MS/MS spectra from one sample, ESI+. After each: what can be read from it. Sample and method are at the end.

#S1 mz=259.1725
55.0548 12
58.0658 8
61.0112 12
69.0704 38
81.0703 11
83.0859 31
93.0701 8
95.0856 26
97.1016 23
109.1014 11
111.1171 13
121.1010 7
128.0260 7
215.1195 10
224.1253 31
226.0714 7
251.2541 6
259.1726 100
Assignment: By mass alone: 111.1171 C8H15+, 109.1014 C8H13+, 97.1016 C7H13+, 95.0856 C7H11+, 83.0859 C6H11+, 81.0703 C6H9+, 69.0704 C5H9+, 58.0658 C3H8N+, 55.0548 C4H7+. Elutes at 5.6 min.

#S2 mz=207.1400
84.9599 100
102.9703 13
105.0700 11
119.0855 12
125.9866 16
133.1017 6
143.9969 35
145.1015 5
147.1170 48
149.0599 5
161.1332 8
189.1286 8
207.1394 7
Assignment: By mass alone: 161.1332 C12H17+, 147.1170 C11H15+, 145.1015 C11H13+, 133.1017 C10H13+, 105.0700 C8H9+. Elutes at 4.6 min.

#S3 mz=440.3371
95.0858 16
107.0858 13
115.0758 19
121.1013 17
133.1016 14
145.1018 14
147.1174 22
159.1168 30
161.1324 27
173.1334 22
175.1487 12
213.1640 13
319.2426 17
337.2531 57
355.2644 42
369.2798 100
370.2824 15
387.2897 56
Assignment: Likely Cholic Acid, Methyl Ester, COC(=O)CCC(C)C1CCC2C3C(O)CC4CC(O)CCC4(C)C3CC(O)C12C or a close isomer (C25H42O5, [M+NH4]+). Class: Steroids and steroid derivatives. Elutes at 5.4 min.
Possible structures for C25H42O5 [M+NH4]+ (probability): Cholic Acid, Methyl Ester, COC(=O)CCC(C)C1CCC2C3C(O)CC4CC(O)CCC4(C)C3CC(O)C12C 0.27 | CC(CC(C)C1CCC2C3C(O)CC4CC(O)CCC4(C)C3CC(O)C12C)C(=O)O 0.06 | COC(=O)CCC(C)C1CC(O)C2C3C(O)CC4CC(O)CCC4(C)C3CCC12C 0.03 | other 0.64
Peak formulas, by exact mass: 387.2897: C25H39O3+ | 369.2798: C25H37O2+ | 355.2644: C24H35O2+ | 337.2531: C24H33O+ | 213.1640: C16H21+ | 175.1487: C13H19+ | 173.1334: C13H17+ | 161.1324: C12H17+ | 159.1168: C12H15+ | 147.1174: C11H15+ | 145.1018: C11H13+ | 133.1016: C10H13+ | 121.1013: C9H13+ | 115.0758: C6H11O2+ | 107.0858: C8H11+ | 95.0858: C7H11+

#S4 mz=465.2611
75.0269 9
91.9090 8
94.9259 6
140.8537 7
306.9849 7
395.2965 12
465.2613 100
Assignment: Ion formula C27H38NaO5+; adduct and structure open. This ion alone may not settle the call. Elutes at 5.3 min.

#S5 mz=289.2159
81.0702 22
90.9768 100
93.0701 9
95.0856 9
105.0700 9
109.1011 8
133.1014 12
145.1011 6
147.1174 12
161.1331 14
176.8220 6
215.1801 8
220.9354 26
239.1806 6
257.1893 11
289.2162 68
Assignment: Ion formula C19H29O2+; adduct and structure open. Elutes at 6.8 min.

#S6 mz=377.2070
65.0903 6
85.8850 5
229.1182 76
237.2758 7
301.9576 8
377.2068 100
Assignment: Tentative composition C20H29N2O5+. Elutes at 7.3 min.
Peak formulas, by exact mass: 377.2068: precursor | 229.1182: C10H17N2O4+

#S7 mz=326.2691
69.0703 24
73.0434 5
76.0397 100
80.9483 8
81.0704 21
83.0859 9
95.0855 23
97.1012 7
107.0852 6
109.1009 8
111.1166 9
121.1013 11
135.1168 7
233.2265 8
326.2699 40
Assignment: Probably FA 17:1 amide of glycine, C19H35NO3, as [M+H]+. Elutes at 6.8 min.
Peak formulas, by exact mass: 326.2699: precursor | 233.2265: C17H29+ | 135.1168: C10H15+ | 121.1013: C9H13+ | 111.1166: C8H15+ | 109.1009: C8H13+ | 107.0852: C8H11+ | 97.1012: C7H13+ | 95.0855: C7H11+ | 83.0859: C6H11+ | 81.0704: C6H9+ | 76.0397: C2H6NO2+ | 69.0703: C5H9+

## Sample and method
Sample origin: Rattus norvegicus
Mass spectrometer: Q Exactive
Preparation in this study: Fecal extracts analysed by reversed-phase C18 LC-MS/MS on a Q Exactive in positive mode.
Sample metadata: setting: normal light-dark cycle; material: feces; treatment: prebiotic diet
Study: ONR Primary - Rat - fecal
Repository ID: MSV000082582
